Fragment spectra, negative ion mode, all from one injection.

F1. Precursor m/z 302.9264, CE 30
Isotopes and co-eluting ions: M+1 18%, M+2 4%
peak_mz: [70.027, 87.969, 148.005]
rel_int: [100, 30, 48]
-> Likely inorganic or metal-containing ion. This scan alone may not settle the call. Estimated probability 0.78. Observed at 161 s.

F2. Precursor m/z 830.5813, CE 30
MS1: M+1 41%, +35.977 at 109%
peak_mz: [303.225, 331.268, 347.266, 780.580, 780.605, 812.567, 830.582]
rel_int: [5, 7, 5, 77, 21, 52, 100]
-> Best ion formula, uncertain: C45H83NO10P-. What was isolated is the M+2 isotope of that ion. Observed at 161 s.

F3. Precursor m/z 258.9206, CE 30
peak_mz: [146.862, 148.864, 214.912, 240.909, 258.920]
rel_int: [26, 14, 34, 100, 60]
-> Likely inorganic or metal-containing ion. Estimated probability 0.80. Observed at 162 s.

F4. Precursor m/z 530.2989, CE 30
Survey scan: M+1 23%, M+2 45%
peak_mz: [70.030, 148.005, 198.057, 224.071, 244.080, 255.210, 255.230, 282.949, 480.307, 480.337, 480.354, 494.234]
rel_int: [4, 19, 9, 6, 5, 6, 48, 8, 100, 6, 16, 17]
assignment: [null, null, null, null, null, "C19H27-", "C16H31O2-", null, null, null, null, null]
-> Probably LPC 16:0, C24H50NO7P, as [M+Cl]-. Estimated probability 0.76. Observed at 160 s.

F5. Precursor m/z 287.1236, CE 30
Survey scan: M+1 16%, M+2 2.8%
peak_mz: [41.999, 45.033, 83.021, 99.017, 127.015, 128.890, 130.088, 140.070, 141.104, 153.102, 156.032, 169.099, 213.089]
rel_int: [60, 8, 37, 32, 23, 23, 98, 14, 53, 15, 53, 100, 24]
assignment: ["CNO-", "C2H5O-", null, null, "C4H3N2O3-", null, "C6H12NO2-", null, "C7H13N2O-", "C8H13N2O-", "C6H6NO4-", "C8H13N2O2-", "C9H13N2O4- (loss of C3H6O2)"]
-> Best ion formula, uncertain: C12H19N2O6-. Class: Carboxylic acids and derivatives. Estimated probability 0.86. Observed at 162 s.

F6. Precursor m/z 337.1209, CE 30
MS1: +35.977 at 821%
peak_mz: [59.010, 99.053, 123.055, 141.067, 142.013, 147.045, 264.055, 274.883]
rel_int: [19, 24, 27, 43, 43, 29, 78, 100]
assignment: [null, null, "C6H7N2O-", "C6H9N2O2-", "C5H4NO4-", "C9H7O2-", null, null]
-> Ion C16H21N2O4S-, likely [M-H]- of C16H22N2O4S; structure open. This scan alone may not settle the call. Estimated probability 0.74. Observed at 160 s.
Chance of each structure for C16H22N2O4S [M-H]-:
- N-acetyl-methionyl-phenylalanine, CSCCC(NC(C)=O)C(=O)NC(Cc1ccccc1)C(=O)O (33%)
- CSCCCC(NC=O)C(=O)NC(Cc1ccccc1)C(=O)O (in silico) (4%)
- other (63%)

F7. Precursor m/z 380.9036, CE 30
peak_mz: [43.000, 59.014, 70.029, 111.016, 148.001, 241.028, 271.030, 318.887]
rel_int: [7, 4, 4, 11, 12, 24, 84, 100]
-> Likely inorganic or metal-containing ion. This scan alone may not settle the call. Estimated probability 0.78. The spectrum may be mixed. Observed at 162 s.

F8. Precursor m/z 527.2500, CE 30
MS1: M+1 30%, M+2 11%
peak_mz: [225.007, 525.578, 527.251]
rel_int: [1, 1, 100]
assignment: ["C6H9O7S-", null, "C23H43O11S- precursor"]
-> A weak lead: SQMG 14:0, C23H44O11S, [M-H]-. This scan alone may not settle the call. Estimated probability 0.67. Observed at 160 s.

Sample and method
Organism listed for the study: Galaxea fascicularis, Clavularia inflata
Acquired on: ABI Sciex 6600 TripleTOF
Study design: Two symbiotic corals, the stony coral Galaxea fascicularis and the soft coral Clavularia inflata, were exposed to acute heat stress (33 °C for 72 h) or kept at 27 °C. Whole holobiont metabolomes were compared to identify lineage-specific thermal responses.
This injection: time: 72 h; material: whole coral holobiont; method: HILIC, negative mode; treatment: control (27 °C)
Dataset: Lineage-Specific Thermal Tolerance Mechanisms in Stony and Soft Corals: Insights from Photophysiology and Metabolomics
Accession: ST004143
